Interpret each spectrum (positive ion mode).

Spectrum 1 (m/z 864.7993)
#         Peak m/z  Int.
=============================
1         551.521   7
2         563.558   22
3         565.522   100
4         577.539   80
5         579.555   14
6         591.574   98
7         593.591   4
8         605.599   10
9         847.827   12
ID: Ion formula C54H106NO6+; adduct and structure open. A better scan would help confirm this. tR 28.5 min.

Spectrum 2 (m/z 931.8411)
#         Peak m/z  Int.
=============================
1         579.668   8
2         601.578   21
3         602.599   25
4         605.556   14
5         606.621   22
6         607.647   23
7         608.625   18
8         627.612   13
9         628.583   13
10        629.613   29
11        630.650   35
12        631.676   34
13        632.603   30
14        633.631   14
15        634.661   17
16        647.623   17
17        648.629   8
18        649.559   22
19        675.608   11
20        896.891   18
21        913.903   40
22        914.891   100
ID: Tentative composition C58H111N2O6+. Another ion of the same compound would help confirm this. tR 28.3 min.

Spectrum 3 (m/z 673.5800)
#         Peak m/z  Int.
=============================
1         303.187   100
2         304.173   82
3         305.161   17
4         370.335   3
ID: Tentative composition C45H76NaO2+. What was isolated is the M+2 isotope of that ion. tR 28.5 min.

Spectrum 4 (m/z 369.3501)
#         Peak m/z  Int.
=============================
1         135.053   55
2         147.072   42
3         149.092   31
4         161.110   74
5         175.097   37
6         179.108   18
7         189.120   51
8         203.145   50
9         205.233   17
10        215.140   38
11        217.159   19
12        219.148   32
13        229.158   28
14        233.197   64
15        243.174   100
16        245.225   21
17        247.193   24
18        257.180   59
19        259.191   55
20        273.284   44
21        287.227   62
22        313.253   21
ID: Ion formula C27H45+; adduct and structure open. A better scan would help confirm this. Much of the strong signal is not assigned to this ion. tR 28.5 min.

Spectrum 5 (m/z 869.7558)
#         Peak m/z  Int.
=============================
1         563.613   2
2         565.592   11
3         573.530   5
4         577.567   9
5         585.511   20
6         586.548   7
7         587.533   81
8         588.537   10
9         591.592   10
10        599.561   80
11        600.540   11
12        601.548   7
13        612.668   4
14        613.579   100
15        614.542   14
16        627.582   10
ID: Ion formula C54H102NaO6+; adduct and structure open. A better scan would help confirm this. tR 28.4 min.

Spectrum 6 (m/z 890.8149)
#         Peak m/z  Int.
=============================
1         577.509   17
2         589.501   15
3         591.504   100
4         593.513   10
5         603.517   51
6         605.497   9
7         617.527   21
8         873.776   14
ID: Ion formula C56H108NO6+; adduct and structure open. Much of the strong signal is not assigned to this ion. tR 28.5 min.

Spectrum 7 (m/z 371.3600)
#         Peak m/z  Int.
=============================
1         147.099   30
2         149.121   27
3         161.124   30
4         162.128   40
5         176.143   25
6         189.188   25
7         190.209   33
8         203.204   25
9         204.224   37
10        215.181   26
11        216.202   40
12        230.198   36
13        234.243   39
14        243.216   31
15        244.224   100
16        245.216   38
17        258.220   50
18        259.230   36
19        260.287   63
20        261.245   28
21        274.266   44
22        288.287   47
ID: Fragments with one fitting formula: 162.128 C11H16N+. tR 28.4 min.

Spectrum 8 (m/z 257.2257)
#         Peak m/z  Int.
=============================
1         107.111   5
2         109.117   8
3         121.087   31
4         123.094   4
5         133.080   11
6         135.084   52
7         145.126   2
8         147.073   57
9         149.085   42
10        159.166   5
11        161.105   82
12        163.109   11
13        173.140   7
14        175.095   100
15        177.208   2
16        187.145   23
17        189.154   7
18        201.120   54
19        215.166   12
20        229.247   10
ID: Ion formula C19H29+; adduct and structure open. A better scan would help confirm this. Much of the strong signal is not assigned to this ion. tR 28.5 min.

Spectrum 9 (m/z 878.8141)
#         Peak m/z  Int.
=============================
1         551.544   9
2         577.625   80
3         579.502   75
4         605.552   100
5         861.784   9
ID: C55H108NO6+; most likely C55H104O6 as [M+NH4]+. No structure assigned. tR 28.6 min.

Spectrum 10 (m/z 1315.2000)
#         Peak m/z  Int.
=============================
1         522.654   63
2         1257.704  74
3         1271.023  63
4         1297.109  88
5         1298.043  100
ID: Ion formula C90H156NO4+; adduct and structure open. Another ion of the same compound would help confirm this. Much of the strong signal is not assigned to this ion. tR 28.4 min.

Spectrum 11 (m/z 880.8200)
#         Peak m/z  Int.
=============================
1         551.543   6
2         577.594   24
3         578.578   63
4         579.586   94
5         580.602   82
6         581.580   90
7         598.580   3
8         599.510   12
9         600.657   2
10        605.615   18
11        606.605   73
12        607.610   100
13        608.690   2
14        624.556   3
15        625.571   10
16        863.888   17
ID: Tentative composition C55H108NO6+. What was isolated is the M+2 isotope of that ion. tR 28.8 min.

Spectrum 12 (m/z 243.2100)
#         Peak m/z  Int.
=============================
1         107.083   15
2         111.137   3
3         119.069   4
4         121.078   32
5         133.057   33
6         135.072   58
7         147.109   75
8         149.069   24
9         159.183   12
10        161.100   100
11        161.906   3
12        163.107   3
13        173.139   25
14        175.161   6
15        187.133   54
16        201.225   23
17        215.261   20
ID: Ion formula C18H27+; adduct and structure open. A better scan would help confirm this. Much of the strong signal is not assigned to this ion. tR 28.4 min.

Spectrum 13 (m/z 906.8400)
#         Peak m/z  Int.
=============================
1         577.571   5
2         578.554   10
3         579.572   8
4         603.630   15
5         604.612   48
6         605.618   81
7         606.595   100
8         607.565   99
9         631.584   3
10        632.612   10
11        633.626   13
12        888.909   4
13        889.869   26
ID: Tentative composition C57H110NO6+. tR 28.6 min.

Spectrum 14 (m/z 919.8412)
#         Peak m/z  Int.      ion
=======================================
1         575.621   3
2         577.557   7         C38H73O3+
3         578.619   7
4         591.582   11        C38H75N2O2+
5         592.585   21
6         594.710   6
7         603.574   14
8         604.567   35        C39H74NO3+
9         606.617   13        C40H80NO2+
10        617.677   3
11        618.597   12
12        619.543   36        C38H71N2O4+
13        620.550   100       C38H72N2O4+•
14        621.872   4
15        622.670   7
16        631.559   7         C36H75N2O6+
17        632.548   23        C39H72N2O4+•
18        646.698   14
19        648.672   6
20        665.724   3
21        837.794   4
22        902.653   24
ID: Tentative composition C57H111N2O6+. Another ion of the same compound would help confirm this. Confidence 0.52. tR 28.8 min.

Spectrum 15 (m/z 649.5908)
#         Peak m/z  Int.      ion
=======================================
1         95.085    14        C7H11+
2         107.085   6         C8H11+
3         109.101   11        C8H13+
4         121.101   7         C9H13+
5         123.117   8         C9H15+
6         135.117   9         C10H15+
7         147.117   6         C11H15+
8         149.132   9         C11H17+
9         163.148   7         C12H19+
10        301.289   7         C22H37+
11        313.289   6         C23H37+
12        319.263   14        C21H35O2+
13        321.279   11        C21H37O2+
14        329.320   6         C24H41+
15        333.279   14        C22H37O2+
16        341.320   8         C25H41+
17        347.294   10        C23H39O2+
18        361.310   19        C24H41O2+
19        373.310   17        C25H41O2+
20        387.326   11        C26H43O2+
21        441.372   10        C30H49O2+
22        649.591   100       precursor
ID: Tentative composition C45H77O2+. Confidence 0.77. tR 28.5 min.

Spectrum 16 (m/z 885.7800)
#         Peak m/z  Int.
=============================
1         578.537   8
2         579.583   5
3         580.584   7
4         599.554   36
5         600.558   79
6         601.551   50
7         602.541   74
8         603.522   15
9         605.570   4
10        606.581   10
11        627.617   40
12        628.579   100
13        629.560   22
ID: Tentative composition C55H104NaO6+. What was isolated is the M+2 isotope of that ion. tR 28.8 min.

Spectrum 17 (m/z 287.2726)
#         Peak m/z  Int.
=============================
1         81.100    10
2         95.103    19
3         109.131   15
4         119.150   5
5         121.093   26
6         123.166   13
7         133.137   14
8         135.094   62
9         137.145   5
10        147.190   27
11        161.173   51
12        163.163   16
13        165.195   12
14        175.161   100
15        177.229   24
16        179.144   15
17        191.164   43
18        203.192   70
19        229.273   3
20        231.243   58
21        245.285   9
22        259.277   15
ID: Ion formula C21H35+; adduct and structure open. A better scan would help confirm this. Much of the strong signal is not assigned to this ion. tR 28.5 min.

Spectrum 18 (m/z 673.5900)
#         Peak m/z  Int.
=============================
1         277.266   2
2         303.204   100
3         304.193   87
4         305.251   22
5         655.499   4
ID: Tentative composition C47H77O2+. tR 28.9 min.

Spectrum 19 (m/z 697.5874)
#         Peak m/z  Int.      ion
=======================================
1         95.085    2
2         135.117   3
3         147.117   4         C11H15+
4         161.133   5         C12H17+
5         175.148   3
6         329.245   100       C20H34NaO2+
7         369.352   12        C27H45+
8         697.589   78        precursor
ID: C47H78NaO2+; most likely C47H78O2 as [M+Na]+. No structure assigned. Class: Steroids and steroid derivatives. Confidence 0.95. tR 28.6 min.

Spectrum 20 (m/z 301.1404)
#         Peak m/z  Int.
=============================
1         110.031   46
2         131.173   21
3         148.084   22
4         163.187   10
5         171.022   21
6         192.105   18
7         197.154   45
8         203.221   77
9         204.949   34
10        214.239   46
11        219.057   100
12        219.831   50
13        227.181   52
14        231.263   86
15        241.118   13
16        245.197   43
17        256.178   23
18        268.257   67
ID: Ion formula C16H22NaO4+; adduct and structure open. A better scan would help confirm this. tR 28.9 min.

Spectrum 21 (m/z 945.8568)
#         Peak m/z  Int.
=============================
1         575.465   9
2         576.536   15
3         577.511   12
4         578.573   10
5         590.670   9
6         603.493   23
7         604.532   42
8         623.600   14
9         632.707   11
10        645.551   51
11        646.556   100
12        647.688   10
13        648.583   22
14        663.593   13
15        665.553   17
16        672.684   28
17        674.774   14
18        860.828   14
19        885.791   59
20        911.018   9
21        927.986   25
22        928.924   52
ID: Ion formula C59H113N2O6+; adduct and structure open. Another ion of the same compound would help confirm this. tR 28.8 min.

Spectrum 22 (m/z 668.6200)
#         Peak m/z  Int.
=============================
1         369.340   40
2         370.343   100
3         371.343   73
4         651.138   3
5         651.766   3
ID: Tentative composition C41H82NO5+. A better scan would help confirm this. tR 28.4 min.

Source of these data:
Organism: Homo sapiens
Acquired on: LTQ Velos ETD
Study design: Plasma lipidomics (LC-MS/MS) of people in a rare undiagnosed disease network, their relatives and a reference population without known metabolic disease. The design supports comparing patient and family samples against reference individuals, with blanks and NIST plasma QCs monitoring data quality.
Method: LC-MS/MS lipidomics positive mode
Clinical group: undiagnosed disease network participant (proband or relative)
Material: blood plasma
Project: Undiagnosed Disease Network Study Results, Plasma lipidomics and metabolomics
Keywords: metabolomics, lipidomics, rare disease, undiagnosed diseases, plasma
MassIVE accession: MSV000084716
